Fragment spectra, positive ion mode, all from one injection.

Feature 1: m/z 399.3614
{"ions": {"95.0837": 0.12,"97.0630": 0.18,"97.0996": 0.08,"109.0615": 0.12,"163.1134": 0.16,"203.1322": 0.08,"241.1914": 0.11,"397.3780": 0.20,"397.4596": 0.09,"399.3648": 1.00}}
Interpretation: No annotation. Eluted at 9.6 min.

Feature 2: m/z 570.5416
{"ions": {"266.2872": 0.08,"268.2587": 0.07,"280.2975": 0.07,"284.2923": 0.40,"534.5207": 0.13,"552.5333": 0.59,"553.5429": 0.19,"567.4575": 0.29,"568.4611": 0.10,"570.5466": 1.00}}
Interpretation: Tentatively the lipid Cer 35:0;O3 (C35H71NO4, [M+H]+). A better scan would help confirm this. Estimated probability 0.66. Eluted at 9.6 min.
Peak formulas, by exact mass: 570.5466 C35H72NO4+ precursor | 552.5333 C35H70NO3+ (H2O lost) | 534.5207 C35H68NO2+ (2 H2O lost) | 284.2923 C18H38NO+ | 280.2975 C19H38N+

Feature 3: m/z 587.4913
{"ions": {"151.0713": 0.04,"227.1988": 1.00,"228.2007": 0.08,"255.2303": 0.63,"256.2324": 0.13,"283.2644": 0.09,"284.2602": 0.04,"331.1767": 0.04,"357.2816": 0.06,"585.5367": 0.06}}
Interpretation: Ion formula probably C34H67O7+. A better scan would help confirm this. Estimated probability 0.81. Eluted at 9.7 min.
Peak formulas, by exact mass: 255.2303 C16H31O2+ | 227.1988 C14H27O2+

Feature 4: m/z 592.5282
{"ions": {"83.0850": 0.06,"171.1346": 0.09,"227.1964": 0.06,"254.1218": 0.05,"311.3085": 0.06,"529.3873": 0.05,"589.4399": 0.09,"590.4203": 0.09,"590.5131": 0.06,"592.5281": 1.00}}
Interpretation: Ion formula probably C37H70NO4+. A better scan would help confirm this. Eluted at 9.7 min.

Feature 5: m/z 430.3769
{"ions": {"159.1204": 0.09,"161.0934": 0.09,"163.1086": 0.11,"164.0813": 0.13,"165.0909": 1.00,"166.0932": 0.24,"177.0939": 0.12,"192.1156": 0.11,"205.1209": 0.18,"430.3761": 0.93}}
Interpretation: Ion formula probably C29H49O2+. The selected precursor is its M+1 isotope peak. Estimated probability 0.86. Eluted at 9.7 min.

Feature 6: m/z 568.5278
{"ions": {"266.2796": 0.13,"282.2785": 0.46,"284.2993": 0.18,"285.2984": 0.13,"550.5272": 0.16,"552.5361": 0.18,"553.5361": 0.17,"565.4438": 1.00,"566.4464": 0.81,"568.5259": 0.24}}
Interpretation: Ion formula probably C35H70NO4+. A better scan would help confirm this. Some main peaks are unassigned, so the spectrum may be mixed. Eluted at 9.7 min.

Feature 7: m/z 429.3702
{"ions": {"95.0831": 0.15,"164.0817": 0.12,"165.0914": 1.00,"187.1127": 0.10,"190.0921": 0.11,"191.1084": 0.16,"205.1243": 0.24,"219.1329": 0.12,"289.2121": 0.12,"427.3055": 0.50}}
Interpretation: Not annotated. Eluted at 9.7 min.

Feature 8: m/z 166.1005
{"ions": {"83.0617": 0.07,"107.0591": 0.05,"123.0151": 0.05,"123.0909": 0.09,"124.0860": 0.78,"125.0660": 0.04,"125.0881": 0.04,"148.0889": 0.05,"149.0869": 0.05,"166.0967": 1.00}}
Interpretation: No annotation. Eluted at 9.7 min.

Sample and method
Organism or sample type: Homo sapiens
Acquired on: maXis
Study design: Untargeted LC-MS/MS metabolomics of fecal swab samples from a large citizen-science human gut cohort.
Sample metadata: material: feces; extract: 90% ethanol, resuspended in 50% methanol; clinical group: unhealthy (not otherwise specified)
Project: AmericanGut3K dataset
Repository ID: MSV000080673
